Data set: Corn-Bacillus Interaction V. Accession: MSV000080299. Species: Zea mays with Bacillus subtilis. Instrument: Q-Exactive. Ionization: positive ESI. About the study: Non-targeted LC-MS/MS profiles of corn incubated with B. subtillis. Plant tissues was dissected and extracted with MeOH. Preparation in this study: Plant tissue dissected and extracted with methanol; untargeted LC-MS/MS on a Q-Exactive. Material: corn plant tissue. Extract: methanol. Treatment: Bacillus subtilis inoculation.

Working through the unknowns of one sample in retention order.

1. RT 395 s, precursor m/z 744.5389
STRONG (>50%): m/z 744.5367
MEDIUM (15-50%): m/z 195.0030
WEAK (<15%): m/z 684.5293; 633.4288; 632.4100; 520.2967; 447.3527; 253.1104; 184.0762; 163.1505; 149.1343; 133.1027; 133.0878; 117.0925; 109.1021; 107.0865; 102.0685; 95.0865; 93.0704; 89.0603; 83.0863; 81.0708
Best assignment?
By mass alone: 109.1021 C8H13+, 95.0865 C7H11+, 93.0704 C7H9+, 89.0603 C4H9O2+, 83.0863 C6H11+. Often a marker: 89.0603 (polyethylene glycol unit); isomers are possible.

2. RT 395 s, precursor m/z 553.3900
STRONG (>50%): m/z 313.1803 [C15H30NaO3S+]
MEDIUM (15-50%): m/z 553.3898 [C30H58NaO5S+ precursor]; 314.1835
WEAK (<15%): m/z 315.1779; 263.1982 [C15H28NaO2+]
Identity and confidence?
Ion C30H58NaO5S+, likely [M+Na]+ of C30H58O5S; structure open. (p = 0.71).
Ranked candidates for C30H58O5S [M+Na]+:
- 37% Didodecyl 3,3'-sulphinylbispropionate, CCCCCCCCCCCCOC(=O)CC[S+]([O-])CCC(=O)OCCCCCCCCCCCC
- 63% other

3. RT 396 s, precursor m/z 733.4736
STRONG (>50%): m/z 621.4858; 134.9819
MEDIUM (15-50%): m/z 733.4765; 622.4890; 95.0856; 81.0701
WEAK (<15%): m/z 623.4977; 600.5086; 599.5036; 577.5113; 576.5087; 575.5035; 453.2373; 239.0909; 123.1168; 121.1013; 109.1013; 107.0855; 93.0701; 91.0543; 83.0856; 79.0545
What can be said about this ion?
By mass alone: 123.1168 C9H15+, 109.1013 C8H13+, 107.0855 C8H11+, 95.0856 C7H11+, 93.0701 C7H9+, 81.0701 C6H9+, 79.0545 C6H7+.
